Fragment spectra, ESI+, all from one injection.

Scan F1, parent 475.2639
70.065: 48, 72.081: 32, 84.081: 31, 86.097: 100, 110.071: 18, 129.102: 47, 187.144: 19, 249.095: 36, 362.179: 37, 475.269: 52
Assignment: Small ions: 110.071 C5H8N3+, 86.097 C5H12N+, 84.081 C5H10N+, 72.081 C4H10N+, 70.065 C4H8N+. RT = 129 s

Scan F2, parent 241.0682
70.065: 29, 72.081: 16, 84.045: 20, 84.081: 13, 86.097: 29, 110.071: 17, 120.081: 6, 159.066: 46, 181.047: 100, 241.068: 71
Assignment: Precursor loses C2H4O2 to 181.047. Small ions: 120.081 C8H10N+, 110.071 C5H8N3+, 84.045 C4H6NO+, 70.065 C4H8N+. RT = 130 s

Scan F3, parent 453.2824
70.065: 46 C4H8N+, 72.081: 46 C4H10N+, 86.097: 72 C5H12N+, 110.071: 100 C5H8N3+, 120.081: 37 C8H10N+, 181.109: 45 C8H13N4O+, 207.113: 28 C11H15N2O2+, 209.104: 99 C9H13N4O2+, 304.176: 27 C15H22N5O2+, 453.279: 28 precursor
Assignment: Ion C21H37N6O5+, likely [M+H]+ of C21H36N6O5; structure open. Class: Polypeptides. Estimated probability 0.90. RT = 131 s

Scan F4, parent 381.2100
70.065: 34 C4H8N+, 72.081: 46 C4H10N+, 84.081: 30 C5H10N+, 86.097: 100 C5H12N+, 110.071: 41 C5H8N3+, 120.081: 27 C8H10N+, 129.102: 26, 136.076: 26 C8H10NO+, 268.127: 28 C10H19N3NaO4+, 381.211: 51 precursor
Assignment: Ion C16H30N4NaO5+, likely [M+Na]+ of C16H30N4O5; structure open. Estimated probability 0.78. RT = 131 s.
Ranked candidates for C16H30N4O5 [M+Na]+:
Ile-Gln-Val, CCC(C)C(N)C(=O)NC(CCC(N)=O)C(=O)NC(C(=O)O)C(C)C 0.15
Leu-Gln-Val, CC(C)CC(N)C(=O)NC(CCC(N)=O)C(=O)NC(C(=O)O)C(C)C 0.03
something else 0.82

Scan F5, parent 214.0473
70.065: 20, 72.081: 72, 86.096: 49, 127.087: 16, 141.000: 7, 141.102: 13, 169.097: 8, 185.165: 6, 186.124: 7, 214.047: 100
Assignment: The ion is C10H9NNaO3+. This ion alone may not settle the call. Some main peaks are unassigned, so the spectrum may be mixed. RT = 132 s

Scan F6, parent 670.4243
70.065: 74 C4H8N+, 86.097: 100 C5H12N+, 110.071: 57 C5H8N3+, 140.082: 18 C6H10N3O+, 155.093: 16 C6H11N4O+, 157.134: 66 C8H17N2O+, 175.119: 17 C6H15N4O2+, 185.128: 50 C9H17N2O2+, 255.144: 40 C10H23O7+, 670.428: 48 precursor
Assignment: Ion C30H56N9O8+, likely [M+H]+ of C30H55N9O8; structure open. Estimated probability 0.73. RT = 133 s

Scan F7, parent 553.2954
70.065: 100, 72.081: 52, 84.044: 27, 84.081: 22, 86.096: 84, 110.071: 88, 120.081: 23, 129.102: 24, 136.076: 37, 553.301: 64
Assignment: Small ions: 136.076 C8H10NO+, 120.081 C8H10N+, 110.071 C5H8N3+, 86.096 C5H12N+, 84.081 C5H10N+, 84.044 C4H6NO+, 72.081 C4H10N+, 70.065 C4H8N+. RT = 134 s

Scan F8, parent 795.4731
70.065: 100 C4H8N+, 86.097: 84 C5H12N+, 141.102: 18 C7H13N2O+, 169.097: 12 C8H13N2O2+, 175.119: 39 C6H15N4O2+, 199.180: 46 C11H23N2O+, 227.102: 17 C10H15N2O4+, 227.175: 25 C12H23N2O2+, 481.242: 12, 795.470: 15 precursor
Assignment: Ion formula probably C36H63N10O10+. This ion alone may not settle the call. Estimated probability 0.52. RT = 135 s

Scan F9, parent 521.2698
70.065: 60 C4H8N+, 72.081: 24 C4H10N+, 84.081: 26 C5H10N+, 86.097: 62 C5H12N+, 113.071: 24 C5H9N2O+, 129.102: 26, 325.149: 31 C12H22N4NaO5+, 378.211: 27 C16H29N5NaO4+, 424.219: 20, 521.269: 100 precursor
Assignment: Ion formula probably C22H38N6NaO7+. This ion alone may not settle the call. Estimated probability 0.60. RT = 135 s

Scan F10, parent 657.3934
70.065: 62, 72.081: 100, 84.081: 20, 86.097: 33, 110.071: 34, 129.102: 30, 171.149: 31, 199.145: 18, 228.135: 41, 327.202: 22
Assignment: Small ions: 171.149 C9H19N2O+, 110.071 C5H8N3+, 86.097 C5H12N+, 84.081 C5H10N+, 72.081 C4H10N+, 70.065 C4H8N+. RT = 135 s

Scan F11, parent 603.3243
70.065: 78 C4H8N+, 72.081: 52 C4H10N+, 84.044: 18 C4H6NO+, 84.081: 27 C5H10N+, 86.097: 100 C5H12N+, 101.071: 17 C4H9N2O+, 102.055: 16 C4H8NO2+, 110.071: 21 C5H8N3+, 129.102: 48, 603.324: 37 precursor
Assignment: Ion C26H44N8NaO7+, likely [M+Na]+ of C26H44N8O7; structure open. This ion alone may not settle the call. Estimated probability 0.76. RT = 137 s

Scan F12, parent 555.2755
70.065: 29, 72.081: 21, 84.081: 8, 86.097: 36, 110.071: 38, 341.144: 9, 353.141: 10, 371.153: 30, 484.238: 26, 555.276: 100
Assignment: Small ions: 110.071 C5H8N3+, 86.097 C5H12N+, 84.081 C5H10N+, 72.081 C4H10N+, 70.065 C4H8N+. RT = 137 s

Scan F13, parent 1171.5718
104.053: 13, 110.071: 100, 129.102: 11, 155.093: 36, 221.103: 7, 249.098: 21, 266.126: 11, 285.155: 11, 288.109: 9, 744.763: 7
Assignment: Small ions: 155.093 C6H11N4O+, 110.071 C5H8N3+. RT = 137 s

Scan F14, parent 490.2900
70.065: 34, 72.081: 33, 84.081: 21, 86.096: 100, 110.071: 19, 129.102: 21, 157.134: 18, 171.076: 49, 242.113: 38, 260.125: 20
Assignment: Small ions: 171.076 C7H11N2O3+, 157.134 C8H17N2O+, 110.071 C5H8N3+, 86.096 C5H12N+, 84.081 C5H10N+, 72.081 C4H10N+, 70.065 C4H8N+. Tentative formulas, best first: C26H40N3O6+, score 0.17. RT = 138 s

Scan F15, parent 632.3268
70.065: 29 C4H8N+, 72.081: 22 C4H10N+, 84.044: 21 C4H6NO+, 86.097: 100 C5H12N+, 101.071: 20 C4H9N2O+, 129.102: 19, 145.061: 20 C5H9N2O3+, 260.088: 36 C9H14N3O6+, 384.152: 15, 402.161: 35 C15H24N5O8+
Assignment: Ion C26H46N7O11+, likely [M+H]+ of C26H45N7O11; structure open. Estimated probability 0.74. RT = 138 s

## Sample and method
Sample origin: Mus musculus
Instrument: Q Exactive
Extract: methanol-water (1:1)
Method: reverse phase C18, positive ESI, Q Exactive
Title: ABX 3D Mouse Plates 1-16
Tags: 3DMouse
